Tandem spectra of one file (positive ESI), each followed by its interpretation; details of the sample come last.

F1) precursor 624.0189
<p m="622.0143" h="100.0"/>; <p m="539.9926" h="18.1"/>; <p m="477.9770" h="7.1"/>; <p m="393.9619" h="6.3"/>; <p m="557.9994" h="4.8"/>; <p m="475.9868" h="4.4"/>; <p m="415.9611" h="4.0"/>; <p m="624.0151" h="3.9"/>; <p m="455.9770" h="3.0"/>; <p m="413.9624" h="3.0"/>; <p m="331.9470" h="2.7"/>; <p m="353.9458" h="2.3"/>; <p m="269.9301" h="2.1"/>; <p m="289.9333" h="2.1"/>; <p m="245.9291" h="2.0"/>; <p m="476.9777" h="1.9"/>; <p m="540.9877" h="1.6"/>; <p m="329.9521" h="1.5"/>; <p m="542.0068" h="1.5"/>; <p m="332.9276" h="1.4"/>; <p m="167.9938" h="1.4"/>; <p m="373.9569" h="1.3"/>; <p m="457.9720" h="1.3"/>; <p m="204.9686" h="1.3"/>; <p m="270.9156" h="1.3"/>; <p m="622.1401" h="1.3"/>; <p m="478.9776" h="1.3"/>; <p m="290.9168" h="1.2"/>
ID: Reads as inorganic or metal-containing ion. Eluted at 13.6 min.

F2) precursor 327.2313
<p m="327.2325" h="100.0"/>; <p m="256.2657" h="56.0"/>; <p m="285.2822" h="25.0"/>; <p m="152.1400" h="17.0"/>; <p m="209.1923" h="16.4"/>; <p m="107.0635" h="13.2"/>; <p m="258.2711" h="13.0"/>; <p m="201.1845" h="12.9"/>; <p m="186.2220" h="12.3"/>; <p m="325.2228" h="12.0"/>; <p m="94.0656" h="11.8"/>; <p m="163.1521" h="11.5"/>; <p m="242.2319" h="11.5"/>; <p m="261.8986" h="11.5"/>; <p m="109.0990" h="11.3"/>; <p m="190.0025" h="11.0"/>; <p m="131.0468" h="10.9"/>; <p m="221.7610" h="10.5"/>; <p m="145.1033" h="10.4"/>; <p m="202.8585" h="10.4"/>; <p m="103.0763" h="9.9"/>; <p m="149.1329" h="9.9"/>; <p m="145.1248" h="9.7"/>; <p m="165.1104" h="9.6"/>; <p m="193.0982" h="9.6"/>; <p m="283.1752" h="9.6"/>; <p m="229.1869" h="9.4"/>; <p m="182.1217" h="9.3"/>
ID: Ion formula probably C22H31O2+. Much of the strong signal is not assigned to this ion. Eluted at 13.2 min.

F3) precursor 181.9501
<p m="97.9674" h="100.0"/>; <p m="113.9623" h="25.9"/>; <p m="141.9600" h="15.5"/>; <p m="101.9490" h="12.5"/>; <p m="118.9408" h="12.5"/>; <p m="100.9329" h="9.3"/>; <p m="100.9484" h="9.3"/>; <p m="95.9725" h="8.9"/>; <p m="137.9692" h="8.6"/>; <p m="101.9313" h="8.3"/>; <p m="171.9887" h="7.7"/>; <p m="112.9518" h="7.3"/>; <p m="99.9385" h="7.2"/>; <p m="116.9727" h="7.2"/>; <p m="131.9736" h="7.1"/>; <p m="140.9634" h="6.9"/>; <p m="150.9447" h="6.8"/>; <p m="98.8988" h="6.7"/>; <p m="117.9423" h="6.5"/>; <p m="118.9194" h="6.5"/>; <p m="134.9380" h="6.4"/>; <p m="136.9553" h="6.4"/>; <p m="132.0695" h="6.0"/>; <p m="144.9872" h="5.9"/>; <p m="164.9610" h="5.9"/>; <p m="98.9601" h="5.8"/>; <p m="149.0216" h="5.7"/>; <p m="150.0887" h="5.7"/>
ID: Reads as inorganic or metal-containing ion. This scan alone may not settle the call. Eluted at 16.5 min.

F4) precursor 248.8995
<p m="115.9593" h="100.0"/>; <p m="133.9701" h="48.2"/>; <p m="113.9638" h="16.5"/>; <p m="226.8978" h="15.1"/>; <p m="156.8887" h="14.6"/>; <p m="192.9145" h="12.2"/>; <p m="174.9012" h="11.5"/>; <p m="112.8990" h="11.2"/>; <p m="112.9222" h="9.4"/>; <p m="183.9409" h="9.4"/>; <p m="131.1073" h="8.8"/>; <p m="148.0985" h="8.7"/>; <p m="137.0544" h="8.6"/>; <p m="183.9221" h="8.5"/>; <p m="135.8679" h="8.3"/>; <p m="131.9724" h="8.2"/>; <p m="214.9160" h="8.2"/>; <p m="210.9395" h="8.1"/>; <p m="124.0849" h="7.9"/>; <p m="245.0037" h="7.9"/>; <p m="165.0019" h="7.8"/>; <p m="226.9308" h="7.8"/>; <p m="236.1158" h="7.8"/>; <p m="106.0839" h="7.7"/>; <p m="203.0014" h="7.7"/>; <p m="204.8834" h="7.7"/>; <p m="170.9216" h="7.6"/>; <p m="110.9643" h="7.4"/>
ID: Reads as inorganic or metal-containing ion. This scan alone may not settle the call. Eluted at 16.7 min.

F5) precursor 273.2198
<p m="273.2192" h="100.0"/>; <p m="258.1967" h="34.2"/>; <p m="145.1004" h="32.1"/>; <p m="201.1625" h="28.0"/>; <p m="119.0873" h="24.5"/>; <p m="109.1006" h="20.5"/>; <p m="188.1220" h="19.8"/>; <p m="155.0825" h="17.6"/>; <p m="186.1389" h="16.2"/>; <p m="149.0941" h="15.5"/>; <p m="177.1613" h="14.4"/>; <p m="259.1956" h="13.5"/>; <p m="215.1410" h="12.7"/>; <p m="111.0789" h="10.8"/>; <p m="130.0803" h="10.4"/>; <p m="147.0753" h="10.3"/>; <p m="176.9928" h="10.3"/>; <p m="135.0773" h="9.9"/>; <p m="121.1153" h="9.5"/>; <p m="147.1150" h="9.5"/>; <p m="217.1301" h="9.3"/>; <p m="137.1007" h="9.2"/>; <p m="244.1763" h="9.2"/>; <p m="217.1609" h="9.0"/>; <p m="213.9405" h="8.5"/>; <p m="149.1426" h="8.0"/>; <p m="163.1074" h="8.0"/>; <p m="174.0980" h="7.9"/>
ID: Ion formula probably C19H29O+. Eluted at 11.6 min.

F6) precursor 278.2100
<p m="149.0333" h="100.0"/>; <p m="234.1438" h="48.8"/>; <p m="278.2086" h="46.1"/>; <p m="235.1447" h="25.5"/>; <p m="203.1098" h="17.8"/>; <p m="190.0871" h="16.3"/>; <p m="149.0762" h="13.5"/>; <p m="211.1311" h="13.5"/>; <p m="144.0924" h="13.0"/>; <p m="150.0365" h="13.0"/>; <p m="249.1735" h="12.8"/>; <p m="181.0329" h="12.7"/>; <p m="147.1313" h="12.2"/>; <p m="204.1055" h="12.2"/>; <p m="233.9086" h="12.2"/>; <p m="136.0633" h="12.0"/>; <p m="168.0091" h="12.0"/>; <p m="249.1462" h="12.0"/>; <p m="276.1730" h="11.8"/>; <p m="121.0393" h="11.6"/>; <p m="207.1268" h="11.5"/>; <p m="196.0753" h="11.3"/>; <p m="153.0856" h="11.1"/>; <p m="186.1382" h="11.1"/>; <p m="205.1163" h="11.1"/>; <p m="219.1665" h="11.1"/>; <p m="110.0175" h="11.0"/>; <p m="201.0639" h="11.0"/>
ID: Ion formula probably C17H28NO2+. Much of the strong signal is not assigned to this ion. Eluted at 13.6 min.

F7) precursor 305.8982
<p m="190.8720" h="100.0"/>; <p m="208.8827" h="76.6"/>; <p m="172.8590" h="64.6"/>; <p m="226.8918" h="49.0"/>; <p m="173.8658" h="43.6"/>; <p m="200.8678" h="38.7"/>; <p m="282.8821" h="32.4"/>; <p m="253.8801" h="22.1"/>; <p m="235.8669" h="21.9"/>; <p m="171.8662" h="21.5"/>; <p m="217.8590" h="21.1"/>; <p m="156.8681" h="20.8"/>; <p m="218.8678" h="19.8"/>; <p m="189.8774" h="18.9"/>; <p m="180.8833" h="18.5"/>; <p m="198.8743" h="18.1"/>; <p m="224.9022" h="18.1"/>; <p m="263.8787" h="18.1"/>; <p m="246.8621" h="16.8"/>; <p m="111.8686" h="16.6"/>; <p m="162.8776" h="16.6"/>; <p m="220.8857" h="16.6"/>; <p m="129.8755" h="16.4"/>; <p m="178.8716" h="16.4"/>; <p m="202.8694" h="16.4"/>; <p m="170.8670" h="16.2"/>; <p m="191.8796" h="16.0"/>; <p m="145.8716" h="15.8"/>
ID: Reads as inorganic or metal-containing ion. This scan alone may not settle the call. Eluted at 16.6 min.

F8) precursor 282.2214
<p m="282.2216" h="100.0"/> C20H28N+ precursor; <p m="134.0967" h="66.5"/> C9H12N+ loss of C11H16; <p m="210.1278" h="15.3"/> C15H16N+ loss of C5H12; <p m="135.0978" h="12.6"/>; <p m="211.1365" h="12.2"/>; <p m="150.0274" h="5.9"/>; <p m="212.1321" h="5.1"/>; <p m="255.2805" h="4.2"/>; <p m="171.9992" h="4.1"/>; <p m="155.0880" h="3.9"/>; <p m="171.0804" h="3.8"/>; <p m="196.0889" h="3.8"/>; <p m="93.0729" h="3.7"/>; <p m="125.1276" h="3.7"/>; <p m="224.1579" h="3.7"/>; <p m="121.0261" h="3.6"/>; <p m="192.8734" h="3.6"/>; <p m="95.0877" h="3.6"/>; <p m="238.8854" h="3.6"/>; <p m="253.9421" h="3.6"/>; <p m="169.1011" h="3.5"/> C13H13+ loss of C7H15N; <p m="156.1790" h="3.5"/>; <p m="130.1238" h="3.4"/>; <p m="133.1042" h="3.4"/>; <p m="96.0868" h="3.4"/>; <p m="115.9589" h="3.4"/>; <p m="174.9078" h="3.4"/>; <p m="209.8845" h="3.2"/>
ID: Tentatively DBDPA, CC(C)(C)c1ccc(Nc2ccc(C(C)(C)C)cc2)cc1 or a related isomer (C20H27N, [M+H]+). Eluted at 12.2 min.
Structure candidates for C20H27N [M+H]+, most likely first: DBDPA, CC(C)(C)c1ccc(Nc2ccc(C(C)(C)C)cc2)cc1 (0.42); N-phenyl-4-(2,4,4-trimethylpentan-2-yl)aniline, CC(C)(C)CC(C)(C)c1ccc(Nc2ccccc2)cc1 (0.31); not listed (0.27)

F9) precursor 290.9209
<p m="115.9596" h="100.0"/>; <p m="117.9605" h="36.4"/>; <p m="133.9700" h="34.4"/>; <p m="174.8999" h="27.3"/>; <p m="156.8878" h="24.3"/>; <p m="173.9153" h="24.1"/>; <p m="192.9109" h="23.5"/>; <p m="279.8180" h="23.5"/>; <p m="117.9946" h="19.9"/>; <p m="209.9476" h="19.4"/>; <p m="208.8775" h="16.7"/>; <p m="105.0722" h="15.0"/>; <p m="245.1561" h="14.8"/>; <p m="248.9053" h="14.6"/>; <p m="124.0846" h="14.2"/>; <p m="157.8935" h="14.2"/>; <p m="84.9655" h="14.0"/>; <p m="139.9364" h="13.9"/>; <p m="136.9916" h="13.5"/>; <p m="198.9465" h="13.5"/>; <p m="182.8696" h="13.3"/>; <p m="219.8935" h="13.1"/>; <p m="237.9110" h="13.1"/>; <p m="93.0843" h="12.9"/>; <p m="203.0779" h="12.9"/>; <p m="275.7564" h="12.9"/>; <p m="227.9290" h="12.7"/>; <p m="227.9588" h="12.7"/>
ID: Reads as inorganic or metal-containing ion. Eluted at 16.7 min.

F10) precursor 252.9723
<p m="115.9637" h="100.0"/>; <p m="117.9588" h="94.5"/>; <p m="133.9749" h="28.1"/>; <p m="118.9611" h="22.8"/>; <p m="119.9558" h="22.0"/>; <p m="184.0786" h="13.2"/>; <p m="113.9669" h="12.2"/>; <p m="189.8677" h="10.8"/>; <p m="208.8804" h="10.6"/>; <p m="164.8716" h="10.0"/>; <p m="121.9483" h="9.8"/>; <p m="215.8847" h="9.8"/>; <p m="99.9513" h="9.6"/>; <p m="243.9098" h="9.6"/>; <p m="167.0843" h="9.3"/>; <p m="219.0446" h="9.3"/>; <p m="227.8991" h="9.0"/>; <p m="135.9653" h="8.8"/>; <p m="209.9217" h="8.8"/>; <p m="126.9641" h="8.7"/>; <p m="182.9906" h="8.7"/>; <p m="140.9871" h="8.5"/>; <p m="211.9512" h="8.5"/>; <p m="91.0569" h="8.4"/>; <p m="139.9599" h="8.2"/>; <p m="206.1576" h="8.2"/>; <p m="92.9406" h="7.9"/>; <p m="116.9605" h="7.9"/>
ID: Reads as inorganic or metal-containing ion. This scan alone may not settle the call. Eluted at 16.3 min.

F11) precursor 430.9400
<p m="158.9747" h="100.0"/> C7H5Cl2+; <p m="226.9662" h="38.0"/> C10H5Cl2O2+; <p m="159.0012" h="8.5"/>; <p m="263.1986" h="7.4"/>; <p m="228.0037" h="7.3"/>; <p m="308.2034" h="7.3"/>; <p m="182.9109" h="7.2"/>; <p m="346.2787" h="7.1"/>; <p m="227.0502" h="6.6"/>; <p m="90.9854" h="6.5"/>; <p m="199.0434" h="6.5"/>; <p m="202.0215" h="6.1"/>; <p m="202.9040" h="6.1"/>; <p m="223.0988" h="6.1"/>; <p m="252.8913" h="6.1"/>; <p m="321.3504" h="6.1"/>; <p m="371.1263" h="5.9"/>; <p m="160.9850" h="5.8"/>; <p m="296.1138" h="5.8"/>; <p m="295.1226" h="5.7"/>; <p m="341.0680" h="5.5"/>; <p m="184.9016" h="5.4"/>; <p m="216.1643" h="5.4"/>; <p m="270.0765" h="5.4"/>; <p m="383.3454" h="5.3"/>; <p m="429.3482" h="5.3"/>; <p m="294.9544" h="5.2"/> C13H5Cl2O4+ loss of C4H9Br; <p m="306.8857" h="5.2"/>
ID: Ion formula probably C17H14BrCl2O4+. This scan alone may not settle the call. Eluted at 16.2 min.

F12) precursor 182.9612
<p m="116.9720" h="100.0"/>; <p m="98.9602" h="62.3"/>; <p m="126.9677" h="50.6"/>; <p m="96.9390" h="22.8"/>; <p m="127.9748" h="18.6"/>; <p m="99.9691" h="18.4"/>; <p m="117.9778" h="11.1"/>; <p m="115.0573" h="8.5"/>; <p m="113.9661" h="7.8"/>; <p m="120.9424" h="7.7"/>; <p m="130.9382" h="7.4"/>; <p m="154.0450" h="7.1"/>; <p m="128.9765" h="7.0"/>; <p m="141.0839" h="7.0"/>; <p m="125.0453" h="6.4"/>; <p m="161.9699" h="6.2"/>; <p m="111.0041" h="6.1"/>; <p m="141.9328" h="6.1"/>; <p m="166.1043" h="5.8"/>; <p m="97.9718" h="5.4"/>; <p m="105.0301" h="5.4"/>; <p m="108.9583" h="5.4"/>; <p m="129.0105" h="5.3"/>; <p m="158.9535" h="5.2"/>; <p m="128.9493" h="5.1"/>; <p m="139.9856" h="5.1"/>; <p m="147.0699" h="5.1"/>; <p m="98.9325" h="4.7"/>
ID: Reads as inorganic or metal-containing ion. Eluted at 16.3 min.

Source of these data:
Organism: Homo sapiens
MS platform: maXis
Sample metadata: blank or medium control
Material: stool
Clinical group: inflammatory bowel disease
Method: C18 LC-MS/MS, positive mode, maXis
Title: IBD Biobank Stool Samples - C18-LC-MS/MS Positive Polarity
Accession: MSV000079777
